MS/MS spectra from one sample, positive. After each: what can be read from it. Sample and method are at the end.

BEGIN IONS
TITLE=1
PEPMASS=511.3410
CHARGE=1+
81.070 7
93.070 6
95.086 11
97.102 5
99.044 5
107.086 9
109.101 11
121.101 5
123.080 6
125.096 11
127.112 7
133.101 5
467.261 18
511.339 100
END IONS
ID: Best ion formula, uncertain: C30H48NaO5+. Estimated probability 0.62. Retention 305 s.
Peak assignments: 81.070 C6H9+; 93.070 C7H9+; 95.086 C7H11+; 97.102 C7H13+; 99.044 C5H7O2+; 107.086 C8H11+; 109.101 C8H13+; 127.112 C8H15O+; 511.339 C30H48NaO5+ (precursor)

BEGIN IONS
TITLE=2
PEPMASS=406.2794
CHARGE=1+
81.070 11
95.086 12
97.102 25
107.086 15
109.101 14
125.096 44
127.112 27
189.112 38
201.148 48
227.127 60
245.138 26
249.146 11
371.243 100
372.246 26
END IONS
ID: Best ion formula, uncertain: C20H40NO7+. Retention 306 s.
Peak assignments: 81.070 C6H9+; 95.086 C7H11+; 97.102 C7H13+; 107.086 C8H11+; 109.101 C8H13+; 127.112 C8H15O+; 189.112 C9H17O4+; 201.148 C11H21O3+; 245.138 C12H21O5+; 371.243 C20H35O6+

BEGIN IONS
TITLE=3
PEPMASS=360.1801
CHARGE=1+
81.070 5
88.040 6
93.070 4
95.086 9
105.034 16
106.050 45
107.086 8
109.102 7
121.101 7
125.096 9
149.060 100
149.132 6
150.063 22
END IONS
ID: Best ion formula, uncertain: C20H26NO5+. A better scan would help confirm this. Estimated probability 0.69. Retention 303 s.
Peak assignments: 81.070 C6H9+; 93.070 C7H9+; 95.086 C7H11+; 105.034 C7H5O+; 107.086 C8H11+; 109.102 C8H13+; 149.060 C9H9O2+; 149.132 C11H17+

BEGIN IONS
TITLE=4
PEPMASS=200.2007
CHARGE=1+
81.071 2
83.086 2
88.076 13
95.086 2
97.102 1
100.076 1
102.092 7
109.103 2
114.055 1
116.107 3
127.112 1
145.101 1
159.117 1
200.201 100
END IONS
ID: [M+H]+ of C12H25NO; probably Dodecanamide, CCCCCCCCCCCC(N)=O or a near isomer. Estimated probability 0.73. Retention 308 s.
Peak assignments: 83.086 C6H11+; 88.076 C4H10NO+; 95.086 C7H11+; 97.102 C7H13+; 100.076 C5H10NO+; 102.092 C5H12NO+; 116.107 C6H14NO+; 127.112 C8H15O+; 200.201 C12H26NO+ (precursor)
Candidates for C12H25NO [M+H]+, with the chance of each: Dodecanamide, CCCCCCCCCCCC(N)=O, p=0.73; none of these, p=0.27

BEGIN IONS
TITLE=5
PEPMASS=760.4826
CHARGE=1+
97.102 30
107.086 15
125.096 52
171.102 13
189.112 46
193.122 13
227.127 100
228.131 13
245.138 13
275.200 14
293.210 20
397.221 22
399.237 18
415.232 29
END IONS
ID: C39H70NO13+; most likely C39H66O13 as [M+NH4]+. No structure assigned. Estimated probability 0.88. Retention 310 s.
Peak assignments: 97.102 C7H13+; 107.086 C8H11+; 171.102 C9H15O3+; 189.112 C9H17O4+; 193.122 C12H17O2+; 227.127 C12H19O4+; 245.138 C12H21O5+; 275.200 C18H27O2+; 293.210 C18H29O3+; 397.221 C21H33O7+; 399.237 C21H35O7+; 415.232 C21H35O8+

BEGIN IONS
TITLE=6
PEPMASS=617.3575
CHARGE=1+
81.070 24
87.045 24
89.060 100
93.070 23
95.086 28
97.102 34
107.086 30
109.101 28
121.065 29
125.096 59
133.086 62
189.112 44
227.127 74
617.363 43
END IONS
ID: Low-mass fragments fit 121.065 C8H9O+, 109.101 C8H13+, 107.086 C8H11+, 97.102 C7H13+, 95.086 C7H11+, 93.070 C7H9+, 89.060 C4H9O2+, 87.045 C4H7O2+, 81.070 C6H9+. Commonly read as 89.060 (polyethylene glycol unit), though other structures fit. No formula scored well. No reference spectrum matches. Retention 312 s.

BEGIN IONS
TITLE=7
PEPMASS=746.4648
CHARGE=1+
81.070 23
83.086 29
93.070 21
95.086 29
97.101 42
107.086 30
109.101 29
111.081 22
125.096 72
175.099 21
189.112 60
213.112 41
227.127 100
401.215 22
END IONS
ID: Low-mass fragments fit 111.081 C7H11O+, 109.101 C8H13+, 107.086 C8H11+, 97.101 C7H13+, 95.086 C7H11+, 93.070 C7H9+, 83.086 C6H11+, 81.070 C6H9+. Ranked ion formulas (unconfirmed): C38H68NO13+ (score 0.10, explains 96%). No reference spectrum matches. Retention 308 s.

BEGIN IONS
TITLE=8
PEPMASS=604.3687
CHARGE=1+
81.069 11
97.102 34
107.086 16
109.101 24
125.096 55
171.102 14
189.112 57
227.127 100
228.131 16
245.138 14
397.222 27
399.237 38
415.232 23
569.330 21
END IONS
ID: Best ion formula, uncertain: C30H54NO11+. Retention 307 s.
Peak assignments: 81.069 C6H9+; 97.102 C7H13+; 107.086 C8H11+; 109.101 C8H13+; 171.102 C9H15O3+; 189.112 C9H17O4+; 227.127 C12H19O4+; 245.138 C12H21O5+; 397.222 C21H33O7+; 399.237 C21H35O7+; 415.232 C21H35O8+; 569.330 C30H49O10+

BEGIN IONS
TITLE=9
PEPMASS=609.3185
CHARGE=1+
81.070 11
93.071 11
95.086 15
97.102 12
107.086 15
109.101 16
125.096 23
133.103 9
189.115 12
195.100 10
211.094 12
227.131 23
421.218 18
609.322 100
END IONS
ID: Low-mass fragments fit 109.101 C8H13+, 107.086 C8H11+, 97.102 C7H13+, 95.086 C7H11+, 81.070 C6H9+. No formula scored well. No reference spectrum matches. Retention 307 s.

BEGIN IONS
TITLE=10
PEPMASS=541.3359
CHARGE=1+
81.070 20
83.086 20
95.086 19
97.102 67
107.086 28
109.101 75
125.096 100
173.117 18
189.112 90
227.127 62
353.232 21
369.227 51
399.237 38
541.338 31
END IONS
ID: Ranked ion formulas (unconfirmed): C29H49O9+ (score 0.88, explains 97%). Assuming C29H49O9+: fragment formulas: 399.237 C21H35O7+, 369.227 C20H33O6+, 353.232 C20H33O5+, 227.127 C12H19O4+, 189.112 C9H17O4+, 173.117 C9H17O3+, 109.101 C8H13+, 107.086 C8H11+, 97.102 C7H13+, 95.086 C7H11+, 83.086 C6H11+, 81.070 C6H9+. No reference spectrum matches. Retention 304 s.

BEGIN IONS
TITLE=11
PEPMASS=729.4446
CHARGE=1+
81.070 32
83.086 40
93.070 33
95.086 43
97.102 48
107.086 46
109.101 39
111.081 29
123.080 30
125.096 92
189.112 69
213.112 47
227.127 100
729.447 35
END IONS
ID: Low-mass fragments fit 111.081 C7H11O+, 109.101 C8H13+, 107.086 C8H11+, 97.102 C7H13+, 95.086 C7H11+, 93.070 C7H9+, 83.086 C6H11+, 81.070 C6H9+. No formula scored well. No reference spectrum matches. Retention 307 s.

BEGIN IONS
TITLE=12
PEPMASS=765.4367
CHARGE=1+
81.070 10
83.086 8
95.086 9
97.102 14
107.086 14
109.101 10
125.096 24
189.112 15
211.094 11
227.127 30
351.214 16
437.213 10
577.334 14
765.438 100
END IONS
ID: C39H66NaO13+; most likely C39H66O13 as [M+Na]+. No structure assigned. A better scan would help confirm this. Estimated probability 0.73. Retention 310 s.
Peak assignments: 81.070 C6H9+; 83.086 C6H11+; 95.086 C7H11+; 97.102 C7H13+; 107.086 C8H11+; 109.101 C8H13+; 189.112 C9H17O4+; 211.094 C9H16NaO4+; 227.127 C12H19O4+; 351.214 C18H32NaO5+; 437.213 C21H34NaO8+; 577.334 C30H50NaO9+; 765.438 C39H66NaO13+ (precursor)

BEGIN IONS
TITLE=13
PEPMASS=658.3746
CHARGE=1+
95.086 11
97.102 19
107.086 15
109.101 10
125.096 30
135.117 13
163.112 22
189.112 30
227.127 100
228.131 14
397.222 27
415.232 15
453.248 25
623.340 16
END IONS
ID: Neutral losses: H2O + NH3 to 623.340. Low-mass fragments fit 135.117 C10H15+, 109.101 C8H13+, 107.086 C8H11+, 97.102 C7H13+, 95.086 C7H11+. No formula scored well. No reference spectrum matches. Retention 305 s.

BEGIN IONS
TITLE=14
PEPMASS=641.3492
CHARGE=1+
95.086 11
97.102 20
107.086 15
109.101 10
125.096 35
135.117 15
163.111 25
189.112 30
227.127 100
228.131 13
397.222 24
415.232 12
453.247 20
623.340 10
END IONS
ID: Best ion formula, uncertain: C33H53O12+. A better scan would help confirm this. Estimated probability 0.53. Retention 304 s.
Peak assignments: 95.086 C7H11+; 97.102 C7H13+; 107.086 C8H11+; 109.101 C8H13+; 135.117 C10H15+; 163.111 C11H15O+; 189.112 C9H17O4+; 227.127 C12H19O4+; 397.222 C21H33O7+; 415.232 C21H35O8+; 453.247 C24H37O8+; 623.340 C33H51O11+

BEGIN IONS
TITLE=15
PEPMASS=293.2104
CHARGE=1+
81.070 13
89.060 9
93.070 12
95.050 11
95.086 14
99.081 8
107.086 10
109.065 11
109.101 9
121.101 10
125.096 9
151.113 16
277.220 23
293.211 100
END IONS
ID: Ion formula C18H29O3+; adduct and structure open. Likely class: Fatty Acyls. Estimated probability 1.00. Retention 305 s.
Peak assignments: 81.070 C6H9+; 93.070 C7H9+; 95.050 C6H7O+; 95.086 C7H11+; 99.081 C6H11O+; 107.086 C8H11+; 109.065 C7H9O+; 109.101 C8H13+; 293.211 C18H29O3+ (precursor)

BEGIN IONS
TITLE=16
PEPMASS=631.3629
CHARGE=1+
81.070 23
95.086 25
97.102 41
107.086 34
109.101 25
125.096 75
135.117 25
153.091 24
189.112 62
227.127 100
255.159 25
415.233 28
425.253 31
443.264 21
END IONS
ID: Low-mass fragments fit 135.117 C10H15+, 109.101 C8H13+, 107.086 C8H11+, 97.102 C7H13+, 95.086 C7H11+, 81.070 C6H9+. No formula scored well. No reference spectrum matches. Retention 305 s.

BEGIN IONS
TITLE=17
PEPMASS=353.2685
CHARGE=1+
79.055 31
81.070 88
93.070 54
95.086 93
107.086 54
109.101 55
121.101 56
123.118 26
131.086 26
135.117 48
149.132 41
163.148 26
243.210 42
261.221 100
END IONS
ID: A weak lead: MG 18:3, C21H36O4, [M+H]+. Estimated probability 0.56. Retention 306 s.
Peak assignments: 79.055 C6H7+; 81.070 C6H9+; 93.070 C7H9+; 95.086 C7H11+; 107.086 C8H11+; 109.101 C8H13+; 131.086 C10H11+; 135.117 C10H15+; 149.132 C11H17+; 163.148 C12H19+; 243.210 C18H27+; 261.221 C18H29O+

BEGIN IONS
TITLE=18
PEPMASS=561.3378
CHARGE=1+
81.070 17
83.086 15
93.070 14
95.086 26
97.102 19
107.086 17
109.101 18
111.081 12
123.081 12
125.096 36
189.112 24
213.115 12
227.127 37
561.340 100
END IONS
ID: C30H50NaO8+; most likely C30H50O8 as [M+Na]+. No structure assigned. A better scan would help confirm this. Estimated probability 0.79. Retention 306 s.
Peak assignments: 81.070 C6H9+; 83.086 C6H11+; 93.070 C7H9+; 95.086 C7H11+; 97.102 C7H13+; 107.086 C8H11+; 109.101 C8H13+; 111.081 C7H11O+; 189.112 C9H17O4+; 227.127 C12H19O4+; 561.340 C30H50NaO8+ (precursor)

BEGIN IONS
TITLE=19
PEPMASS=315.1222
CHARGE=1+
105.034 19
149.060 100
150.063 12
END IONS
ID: [M+H]+ of C18H18O5; probably Diethylene glycol dibenzoate, O=C(OCCOCCOC(=O)c1ccccc1)c1ccccc1 or a near isomer. Estimated probability 0.89. Retention 309 s.
Peak assignments: 105.034 C7H5O+; 149.060 C9H9O2+
Candidates for C18H18O5 [M+H]+, with the chance of each: Diethylene glycol dibenzoate, O=C(OCCOCCOC(=O)c1ccccc1)c1ccccc1, p=0.42; none of these, p=0.58

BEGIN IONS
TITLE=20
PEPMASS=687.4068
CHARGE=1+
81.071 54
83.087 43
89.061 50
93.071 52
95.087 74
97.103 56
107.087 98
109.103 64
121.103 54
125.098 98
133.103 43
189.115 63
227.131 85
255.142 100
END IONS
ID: No formula scored well. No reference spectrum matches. Retention 311 s.

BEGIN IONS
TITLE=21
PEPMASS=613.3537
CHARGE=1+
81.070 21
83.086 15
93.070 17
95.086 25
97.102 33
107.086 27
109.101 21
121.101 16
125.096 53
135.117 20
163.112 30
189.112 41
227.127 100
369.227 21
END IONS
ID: Low-mass fragments fit 163.112 C11H15O+, 135.117 C10H15+, 109.101 C8H13+, 107.086 C8H11+, 97.102 C7H13+, 95.086 C7H11+, 93.070 C7H9+, 83.086 C6H11+, 81.070 C6H9+. Ranked ion formulas (unconfirmed): C39H49O6+ (score 0.49, explains 92%). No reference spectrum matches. Retention 304 s.

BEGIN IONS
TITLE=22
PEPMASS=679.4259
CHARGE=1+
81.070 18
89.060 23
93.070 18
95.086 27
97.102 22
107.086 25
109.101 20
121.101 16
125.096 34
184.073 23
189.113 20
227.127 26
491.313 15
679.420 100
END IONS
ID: Low-mass fragments fit 109.101 C8H13+, 107.086 C8H11+, 97.102 C7H13+, 95.086 C7H11+, 93.070 C7H9+, 89.060 C4H9O2+, 81.070 C6H9+. Commonly read as 89.060 (polyethylene glycol unit), though other structures fit. No formula scored well. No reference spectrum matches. Retention 310 s.

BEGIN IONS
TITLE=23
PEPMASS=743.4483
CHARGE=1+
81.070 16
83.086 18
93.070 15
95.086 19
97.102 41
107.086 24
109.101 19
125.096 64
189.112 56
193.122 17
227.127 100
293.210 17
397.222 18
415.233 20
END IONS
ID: Low-mass fragments fit 109.101 C8H13+, 107.086 C8H11+, 97.102 C7H13+, 95.086 C7H11+, 93.070 C7H9+, 83.086 C6H11+, 81.070 C6H9+. No formula scored well. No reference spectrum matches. Retention 309 s.

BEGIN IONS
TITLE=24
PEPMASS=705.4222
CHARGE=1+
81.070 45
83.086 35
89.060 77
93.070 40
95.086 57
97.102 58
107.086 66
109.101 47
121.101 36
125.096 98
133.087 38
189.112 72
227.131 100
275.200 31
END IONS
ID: Best ion formula, uncertain: C39H61O11+. This ion alone may not settle the call. Estimated probability 0.50. Retention 311 s.
Peak assignments: 81.070 C6H9+; 83.086 C6H11+; 93.070 C7H9+; 95.086 C7H11+; 97.102 C7H13+; 107.086 C8H11+; 109.101 C8H13+; 189.112 C9H17O4+; 275.200 C18H27O2+

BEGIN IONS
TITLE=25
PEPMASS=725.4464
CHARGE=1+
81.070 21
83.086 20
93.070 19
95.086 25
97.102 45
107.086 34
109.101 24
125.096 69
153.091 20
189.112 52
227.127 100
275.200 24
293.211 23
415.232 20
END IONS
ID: Ranked ion formulas (unconfirmed): C39H65O12+ (score 0.88, explains 96%). The first would be C39H64O12 as [M+H]+. Assuming C39H65O12+: assigned ions: 415.232 C21H35O8+, 293.211 C18H29O3+, 275.200 C18H27O2+, 227.127 C12H19O4+, 189.112 C9H17O4+, 109.101 C8H13+, 107.086 C8H11+, 97.102 C7H13+, 95.086 C7H11+, 93.070 C7H9+, 83.086 C6H11+, 81.070 C6H9+. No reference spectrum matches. Retention 310 s.

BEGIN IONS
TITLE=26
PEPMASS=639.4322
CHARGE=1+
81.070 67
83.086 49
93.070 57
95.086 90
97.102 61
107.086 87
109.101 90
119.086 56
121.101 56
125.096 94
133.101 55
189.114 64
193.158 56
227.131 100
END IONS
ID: Ranked ion formulas (unconfirmed): C33H59N4O8+ (score 0.75, explains 100%). The first would be C33H58N4O8 as [M+H]+. Assuming C33H59N4O8+: assigned ions: 193.158 C13H21O+, 189.114 C10H13N4+, 119.086 C9H11+, 109.101 C8H13+, 107.086 C8H11+, 97.102 C7H13+, 95.086 C7H11+, 93.070 C7H9+, 83.086 C6H11+, 81.070 C6H9+. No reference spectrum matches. Retention 310 s.

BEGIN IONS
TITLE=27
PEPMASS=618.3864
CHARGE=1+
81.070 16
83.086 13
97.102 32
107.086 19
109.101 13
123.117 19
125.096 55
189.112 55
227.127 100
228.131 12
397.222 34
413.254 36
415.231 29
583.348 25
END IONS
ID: Best ion formula, uncertain: C31H56NO11+. Retention 305 s.
Peak assignments: 81.070 C6H9+; 83.086 C6H11+; 97.102 C7H13+; 107.086 C8H11+; 109.101 C8H13+; 123.117 C9H15+; 189.112 C9H17O4+; 227.127 C12H19O4+; 397.222 C21H33O7+; 413.254 C22H37O7+; 415.231 C21H35O8+; 583.348 C31H51O10+

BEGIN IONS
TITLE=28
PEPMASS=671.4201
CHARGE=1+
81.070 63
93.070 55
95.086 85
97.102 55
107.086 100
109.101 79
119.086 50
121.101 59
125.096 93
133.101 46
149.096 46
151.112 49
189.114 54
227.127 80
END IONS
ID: Low-mass fragments fit 151.112 C10H15O+, 119.086 C9H11+, 109.101 C8H13+, 107.086 C8H11+, 97.102 C7H13+, 95.086 C7H11+, 93.070 C7H9+, 81.070 C6H9+. No formula scored well. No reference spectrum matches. Retention 311 s.

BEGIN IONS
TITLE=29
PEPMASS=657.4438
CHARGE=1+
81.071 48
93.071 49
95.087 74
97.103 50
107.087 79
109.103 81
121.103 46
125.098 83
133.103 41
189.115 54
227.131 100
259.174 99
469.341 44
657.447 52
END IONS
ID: No formula scored well. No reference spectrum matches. Retention 309 s.

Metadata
Listed for the study as a whole: Homo sapiens, environmental samples
Acquired on: Orbitrap (Q-Exactive)
Study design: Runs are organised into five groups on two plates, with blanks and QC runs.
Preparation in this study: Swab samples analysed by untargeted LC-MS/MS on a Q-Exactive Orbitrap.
Sample metadata: material: swab
Repository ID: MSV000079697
